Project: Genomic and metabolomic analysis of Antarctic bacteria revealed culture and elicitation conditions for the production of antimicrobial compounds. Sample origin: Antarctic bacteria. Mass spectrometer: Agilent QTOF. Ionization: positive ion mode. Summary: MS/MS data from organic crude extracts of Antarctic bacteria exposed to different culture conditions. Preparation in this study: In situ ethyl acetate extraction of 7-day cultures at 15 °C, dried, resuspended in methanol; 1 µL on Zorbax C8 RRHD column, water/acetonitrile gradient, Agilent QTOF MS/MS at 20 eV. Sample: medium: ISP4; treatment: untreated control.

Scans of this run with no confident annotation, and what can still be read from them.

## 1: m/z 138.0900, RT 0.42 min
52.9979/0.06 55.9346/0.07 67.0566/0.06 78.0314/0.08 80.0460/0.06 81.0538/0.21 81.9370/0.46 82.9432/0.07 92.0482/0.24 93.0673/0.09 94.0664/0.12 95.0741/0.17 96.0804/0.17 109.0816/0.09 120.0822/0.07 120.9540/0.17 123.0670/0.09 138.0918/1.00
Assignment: Ion C8H12NO+, likely [M+H]+ of C8H11NO; structure open.

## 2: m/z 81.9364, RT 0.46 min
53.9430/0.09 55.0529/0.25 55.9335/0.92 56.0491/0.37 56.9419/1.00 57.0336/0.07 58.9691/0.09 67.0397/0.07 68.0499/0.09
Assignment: Likely inorganic or metal-containing ion. (p = 0.80)

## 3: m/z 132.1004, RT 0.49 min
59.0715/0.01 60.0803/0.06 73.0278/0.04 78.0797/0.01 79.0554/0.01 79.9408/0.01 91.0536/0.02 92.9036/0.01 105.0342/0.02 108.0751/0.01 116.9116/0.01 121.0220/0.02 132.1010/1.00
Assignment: The ion is C6H14NO2+. This scan alone may not settle the call. (p = 0.96).
Chance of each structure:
- (2-hydroxy-3-oxopropyl)-trimethylazanium, C[N+](C)(C)CC(O)C=O as [M]+: 17%
- Beta-alanine betaine, C[N+](C)(C)CCC(=O)[O-] as [M+H]+: 13%
- not listed: 70%
Peak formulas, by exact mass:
- 60.0803 = C3H10N+ loss of C3H4O2
- 73.0278 = C3H5O2+ loss of C3H9N
- 79.0554 = C6H7+ loss of 2 H2O + NH3
- 132.1010 = precursor

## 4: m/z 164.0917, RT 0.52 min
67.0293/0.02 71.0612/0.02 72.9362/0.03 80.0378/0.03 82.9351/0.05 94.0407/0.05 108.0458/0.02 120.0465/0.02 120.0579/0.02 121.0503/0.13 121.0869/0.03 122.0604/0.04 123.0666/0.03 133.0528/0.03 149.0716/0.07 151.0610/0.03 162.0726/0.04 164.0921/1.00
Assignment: [M+H]+ of C7H9N5, probably 6-dimethylaminopurine, CN(C)c1ncnc2nc[nH]c12.

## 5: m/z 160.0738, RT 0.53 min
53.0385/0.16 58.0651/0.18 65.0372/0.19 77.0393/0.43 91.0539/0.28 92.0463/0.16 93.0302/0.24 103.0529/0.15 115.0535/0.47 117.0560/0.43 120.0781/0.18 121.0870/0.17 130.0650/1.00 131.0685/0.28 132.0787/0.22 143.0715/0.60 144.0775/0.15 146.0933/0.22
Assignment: Ion formula probably C10H10NO+. (p = 0.69).
Peak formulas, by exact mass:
- 53.0385 = C4H5+
- 65.0372 = C5H5+ loss of C5H5NO
- 77.0393 = C6H5+ loss of C4H5NO
- 91.0539 = C7H7+ loss of C3H3NO
- 103.0529 = C8H7+ loss of C2H3NO
- 115.0535 = C9H7+ loss of CH3NO
- 130.0650 = C9H8N+ loss of CH2O
- 132.0787 = C9H10N+ loss of CO

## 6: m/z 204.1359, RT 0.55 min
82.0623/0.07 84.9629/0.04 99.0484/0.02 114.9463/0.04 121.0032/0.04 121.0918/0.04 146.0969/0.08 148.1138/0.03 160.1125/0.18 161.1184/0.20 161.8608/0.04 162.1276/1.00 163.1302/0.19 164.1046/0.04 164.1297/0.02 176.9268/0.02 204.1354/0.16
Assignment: Formula candidates: C13H18NO+, score 0.53. The first would be C13H17NO as [M+H]+. Under C13H18NO+: peaks explained: 162.1276 C11H16N+, 160.1125 C11H14N+, 146.0969 C10H12N+. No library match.

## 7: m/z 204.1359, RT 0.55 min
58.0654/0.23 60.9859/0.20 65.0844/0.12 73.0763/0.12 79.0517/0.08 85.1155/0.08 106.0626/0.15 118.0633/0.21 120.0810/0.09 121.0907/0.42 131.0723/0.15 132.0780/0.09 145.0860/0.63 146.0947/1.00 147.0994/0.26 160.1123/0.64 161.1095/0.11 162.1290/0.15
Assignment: Small ions: 160.1123 C11H14N+, 73.0763 C3H9N2+, 58.0654 C3H8N+. No formula scored well. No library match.

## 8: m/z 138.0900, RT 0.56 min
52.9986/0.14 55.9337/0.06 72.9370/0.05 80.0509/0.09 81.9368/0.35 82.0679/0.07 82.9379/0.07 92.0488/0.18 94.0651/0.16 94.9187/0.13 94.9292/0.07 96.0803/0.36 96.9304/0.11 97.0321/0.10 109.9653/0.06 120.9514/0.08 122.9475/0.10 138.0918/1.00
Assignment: Ion C8H12NO+, likely [M+H]+ of C8H11NO; structure open.

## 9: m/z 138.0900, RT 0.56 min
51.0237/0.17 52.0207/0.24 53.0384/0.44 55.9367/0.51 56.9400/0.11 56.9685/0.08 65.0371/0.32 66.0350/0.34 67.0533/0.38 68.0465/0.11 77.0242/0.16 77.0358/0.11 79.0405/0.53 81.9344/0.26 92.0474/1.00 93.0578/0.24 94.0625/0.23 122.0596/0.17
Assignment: Ion C8H12NO+, likely [M+H]+ of C8H11NO; structure open. (p = 0.79).
Chance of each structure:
- 3-(3-Pyridyl)-1-propanol, OCCCc1cccnc1 as [M+H]+: 9%
- 3-pyridin-4-ylpropan-1-ol, OCCCc1ccncc1 as [M+H]+: 7%
- 2-(1-methylpyridin-1-ium-3-yl)ethanol, C[n+]1cccc(CCO)c1 as [M]+: 4%
- not listed: 80%
Peak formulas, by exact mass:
- 51.0237 = C4H3+ loss of C4H9NO
- 53.0384 = C4H5+ loss of C4H7NO
- 65.0371 = C5H5+ loss of C3H7NO
- 66.0350 = C4H4N+ loss of C4H8O
- 67.0533 = C5H7+ loss of C3H5NO
- 122.0596 = C7H8NO+ loss of CH4

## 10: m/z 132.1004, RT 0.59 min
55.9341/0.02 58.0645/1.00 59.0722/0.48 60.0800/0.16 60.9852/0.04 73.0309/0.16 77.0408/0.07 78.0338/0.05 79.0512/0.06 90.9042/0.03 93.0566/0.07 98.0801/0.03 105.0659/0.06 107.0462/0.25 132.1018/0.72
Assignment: The ion is C6H14NO2+. This scan alone may not settle the call. (p = 0.98).
Chance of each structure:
- (2-hydroxy-3-oxopropyl)-trimethylazanium, C[N+](C)(C)CC(O)C=O as [M]+: 17%
- Beta-alanine betaine, C[N+](C)(C)CCC(=O)[O-] as [M+H]+: 13%
- not listed: 70%
Peak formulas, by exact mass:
- 58.0645 = C3H8N+ loss of C3H6O2
- 60.0800 = C3H10N+ loss of C3H4O2
- 132.1018 = precursor

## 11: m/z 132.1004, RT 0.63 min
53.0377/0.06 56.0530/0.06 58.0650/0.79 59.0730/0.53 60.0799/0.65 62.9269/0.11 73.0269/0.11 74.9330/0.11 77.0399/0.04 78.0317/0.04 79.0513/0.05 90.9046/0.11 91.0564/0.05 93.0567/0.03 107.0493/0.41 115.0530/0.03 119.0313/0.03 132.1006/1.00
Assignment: Ion C6H14NO2+, likely [M+H]+ of C6H13NO2; structure open. (p = 0.88).
Chance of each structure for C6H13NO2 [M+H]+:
- Beta-alanine betaine, C[N+](C)(C)CCC(=O)[O-]: 54%
- not listed: 46%
Peak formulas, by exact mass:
- 53.0377 = C4H5+ loss of C2H9NO2
- 58.0650 = C3H8N+ loss of C3H6O2
- 60.0799 = C3H10N+ loss of C3H4O2
- 73.0269 = C3H5O2+ loss of C3H9N
- 132.1006 = precursor

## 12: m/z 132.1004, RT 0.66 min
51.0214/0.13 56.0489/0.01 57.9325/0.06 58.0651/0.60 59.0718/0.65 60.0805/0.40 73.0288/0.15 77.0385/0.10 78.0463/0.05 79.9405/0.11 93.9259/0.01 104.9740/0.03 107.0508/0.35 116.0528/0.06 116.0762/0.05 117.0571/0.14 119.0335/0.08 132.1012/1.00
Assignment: Ion C6H14NO2+, likely [M+H]+ of C6H13NO2; structure open. (p = 0.87).
Chance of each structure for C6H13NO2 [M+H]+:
- Beta-alanine betaine, C[N+](C)(C)CCC(=O)[O-]: 54%
- not listed: 46%
Peak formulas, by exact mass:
- 51.0214 = C4H3+ loss of C2H11NO2
- 58.0651 = C3H8N+ loss of C3H6O2
- 60.0805 = C3H10N+ loss of C3H4O2
- 73.0288 = C3H5O2+ loss of C3H9N
- 132.1012 = precursor

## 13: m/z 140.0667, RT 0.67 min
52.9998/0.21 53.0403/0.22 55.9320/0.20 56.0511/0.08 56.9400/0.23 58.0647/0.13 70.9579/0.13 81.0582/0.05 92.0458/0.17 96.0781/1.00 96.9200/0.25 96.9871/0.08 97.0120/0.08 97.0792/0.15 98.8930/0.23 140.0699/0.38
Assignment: Ion C5H11NNaO2+, likely [M+Na]+ of C5H11NO2; structure open. This scan alone may not settle the call. (p = 0.77).
Peak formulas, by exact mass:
- 52.9998 = CH2NaO+ loss of C4H9NO
- 58.0647 = C3H8N+ loss of C2H3NaO2
- 92.0458 = C4H7NNa+ loss of CH4O2
- 96.0781 = C4H11NNa+ loss of CO2

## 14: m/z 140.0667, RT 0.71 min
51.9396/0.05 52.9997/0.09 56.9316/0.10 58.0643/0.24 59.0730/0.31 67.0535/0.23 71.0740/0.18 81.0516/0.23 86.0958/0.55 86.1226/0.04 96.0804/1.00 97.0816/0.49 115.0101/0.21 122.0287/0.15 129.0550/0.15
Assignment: Ion formula probably C5H11NNaO2+. This scan alone may not settle the call.

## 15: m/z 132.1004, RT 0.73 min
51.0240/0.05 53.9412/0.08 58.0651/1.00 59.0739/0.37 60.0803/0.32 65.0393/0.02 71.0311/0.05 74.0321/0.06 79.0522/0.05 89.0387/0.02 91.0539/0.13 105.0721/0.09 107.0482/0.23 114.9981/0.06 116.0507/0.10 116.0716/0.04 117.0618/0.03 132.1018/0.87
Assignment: The ion is C6H14NO2+. This scan alone may not settle the call. (p = 0.98).
Chance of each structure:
- (2-hydroxy-3-oxopropyl)-trimethylazanium, C[N+](C)(C)CC(O)C=O as [M]+: 17%
- Beta-alanine betaine, C[N+](C)(C)CCC(=O)[O-] as [M+H]+: 13%
- not listed: 70%
Peak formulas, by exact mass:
- 51.0240 = C4H3+ loss of C2H11NO2
- 58.0651 = C3H8N+ loss of C3H6O2
- 60.0803 = C3H10N+ loss of C3H4O2
- 132.1018 = precursor

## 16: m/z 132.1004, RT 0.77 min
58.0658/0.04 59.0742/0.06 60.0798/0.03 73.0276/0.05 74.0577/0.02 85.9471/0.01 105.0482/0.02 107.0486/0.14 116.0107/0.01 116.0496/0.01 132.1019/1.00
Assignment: Ion C6H14NO2+, likely [M+H]+ of C6H13NO2; structure open. (p = 0.85).
Peak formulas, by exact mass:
- 58.0658 = C3H8N+ loss of C3H6O2
- 73.0276 = C3H5O2+ loss of C3H9N
- 132.1019 = precursor

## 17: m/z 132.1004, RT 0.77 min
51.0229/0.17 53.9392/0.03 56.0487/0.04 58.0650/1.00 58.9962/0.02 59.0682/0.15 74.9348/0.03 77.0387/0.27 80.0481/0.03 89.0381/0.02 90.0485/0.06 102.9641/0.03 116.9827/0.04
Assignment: The ion is C6H14NO2+. This scan alone may not settle the call. (p = 0.97).
Peak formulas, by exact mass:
- 51.0229 = C4H3+ loss of C2H11NO2
- 58.0650 = C3H8N+ loss of C3H6O2

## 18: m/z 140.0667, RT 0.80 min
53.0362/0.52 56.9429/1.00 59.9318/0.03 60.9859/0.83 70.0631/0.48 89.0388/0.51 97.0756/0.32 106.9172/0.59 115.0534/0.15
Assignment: Ion formula probably C5H11NNaO2+. This scan alone may not settle the call. Some main peaks are unassigned, so the spectrum may be mixed.

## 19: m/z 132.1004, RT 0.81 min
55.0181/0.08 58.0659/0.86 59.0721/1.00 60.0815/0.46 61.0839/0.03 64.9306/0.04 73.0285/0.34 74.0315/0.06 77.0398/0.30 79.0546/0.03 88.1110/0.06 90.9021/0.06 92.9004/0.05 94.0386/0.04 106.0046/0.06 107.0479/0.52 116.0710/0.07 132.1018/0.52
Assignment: Ion C6H14NO2+, likely [M+H]+ of C6H13NO2; structure open. (p = 0.89).
Chance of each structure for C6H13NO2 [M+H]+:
- Beta-alanine betaine, C[N+](C)(C)CCC(=O)[O-]: 55%
- not listed: 45%
Peak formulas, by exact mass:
- 55.0181 = C3H3O+ loss of C3H11NO
- 58.0659 = C3H8N+ loss of C3H6O2
- 60.0815 = C3H10N+ loss of C3H4O2
- 73.0285 = C3H5O2+ loss of C3H9N
- 88.1110 = C5H14N+ loss of CO2
- 116.0710 = C5H10NO2+ loss of CH4
- 132.1018 = precursor

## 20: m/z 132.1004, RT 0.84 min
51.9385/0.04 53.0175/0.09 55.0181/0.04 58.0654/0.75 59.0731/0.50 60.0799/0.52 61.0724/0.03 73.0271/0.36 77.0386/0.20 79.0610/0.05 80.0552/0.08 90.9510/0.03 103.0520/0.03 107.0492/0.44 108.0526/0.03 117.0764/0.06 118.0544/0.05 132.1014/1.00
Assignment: The ion is C6H14NO2+. This scan alone may not settle the call. (p = 0.98).
Chance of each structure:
- (2-hydroxy-3-oxopropyl)-trimethylazanium, C[N+](C)(C)CC(O)C=O as [M]+: 17%
- Beta-alanine betaine, C[N+](C)(C)CCC(=O)[O-] as [M+H]+: 13%
- not listed: 70%
Peak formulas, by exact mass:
- 55.0181 = C3H3O+ loss of C3H11NO
- 58.0654 = C3H8N+ loss of C3H6O2
- 60.0799 = C3H10N+ loss of C3H4O2
- 73.0271 = C3H5O2+ loss of C3H9N
- 132.1014 = precursor

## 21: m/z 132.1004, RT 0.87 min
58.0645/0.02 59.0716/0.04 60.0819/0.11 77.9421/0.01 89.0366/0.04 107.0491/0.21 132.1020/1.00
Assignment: Ion C6H14NO2+, likely [M+H]+ of C6H13NO2; structure open.

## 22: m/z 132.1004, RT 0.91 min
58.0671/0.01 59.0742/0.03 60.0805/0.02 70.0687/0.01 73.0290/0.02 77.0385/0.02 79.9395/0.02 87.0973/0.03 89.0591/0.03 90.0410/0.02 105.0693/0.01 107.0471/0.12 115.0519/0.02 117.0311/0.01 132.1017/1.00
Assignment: The ion is C6H14NO2+. This scan alone may not settle the call.

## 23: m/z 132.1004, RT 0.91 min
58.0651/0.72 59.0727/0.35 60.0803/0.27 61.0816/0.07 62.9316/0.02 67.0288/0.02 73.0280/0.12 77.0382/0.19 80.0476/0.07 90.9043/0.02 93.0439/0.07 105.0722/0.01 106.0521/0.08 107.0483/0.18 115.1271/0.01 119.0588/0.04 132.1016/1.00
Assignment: Ion C6H14NO2+, likely [M+H]+ of C6H13NO2; structure open. (p = 0.88).
Chance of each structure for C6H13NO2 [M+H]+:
- Beta-alanine betaine, C[N+](C)(C)CCC(=O)[O-]: 55%
- not listed: 45%
Peak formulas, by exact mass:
- 58.0651 = C3H8N+ loss of C3H6O2
- 60.0803 = C3H10N+ loss of C3H4O2
- 73.0280 = C3H5O2+ loss of C3H9N
- 80.0476 = C5H6N+ loss of CH8O2
- 132.1016 = precursor

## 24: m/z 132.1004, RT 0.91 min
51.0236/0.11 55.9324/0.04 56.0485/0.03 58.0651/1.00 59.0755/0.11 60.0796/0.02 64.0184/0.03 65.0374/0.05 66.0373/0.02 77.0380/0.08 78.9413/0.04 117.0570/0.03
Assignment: Ion C6H14NO2+, likely [M+H]+ of C6H13NO2; structure open. (p = 0.73).
Chance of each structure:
- Alanine betaine, CC(C(=O)[O-])[N+](C)(C)C as [M+H]+: 29%
- (2-methoxy-2-oxoethyl)-trimethylazanium, COC(=O)C[N+](C)(C)C as [M]+: 7%
- Beta-alanine betaine, C[N+](C)(C)CCC(=O)[O-] as [M+H]+: 4%
- (3-hydroxy-2-oxopropyl)-trimethylazanium, C[N+](C)(C)CC(=O)CO as [M]+: 4%
- not listed: 56%
Peak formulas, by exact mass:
- 51.0236 = C4H3+ loss of C2H11NO2
- 58.0651 = C3H8N+ loss of C3H6O2
- 65.0374 = C5H5+ loss of CH9NO2

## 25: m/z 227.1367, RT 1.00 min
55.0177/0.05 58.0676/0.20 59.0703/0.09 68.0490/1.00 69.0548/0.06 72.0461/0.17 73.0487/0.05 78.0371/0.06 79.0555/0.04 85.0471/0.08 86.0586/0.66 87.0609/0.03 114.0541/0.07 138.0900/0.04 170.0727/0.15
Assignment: Likely cyclo(L-Leu-L-4-Hyp), CC(C)CC1NC(=O)C2CC(O)CN2C1=O or a close isomer (C11H18N2O3, [M+H]+). Class: Carboxylic acids and derivatives. This scan alone may not settle the call. (p = 0.72).
Chance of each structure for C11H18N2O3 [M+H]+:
- cyclo(L-Leu-L-4-Hyp), CC(C)CC1NC(=O)C2CC(O)CN2C1=O: 44%
- CCC(C)C1NC(=O)C2CC(O)CN2C1=O: 4%
- CC(C)CC1NC(=O)C2C(O)CCN2C1=O: 4%
- not listed: 48%
Peak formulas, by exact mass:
- 55.0177 = C3H3O+
- 68.0490 = C4H6N+
- 86.0586 = C4H8NO+
- 114.0541 = C5H8NO2+
- 138.0900 = C8H12NO+ loss of C3H7NO2
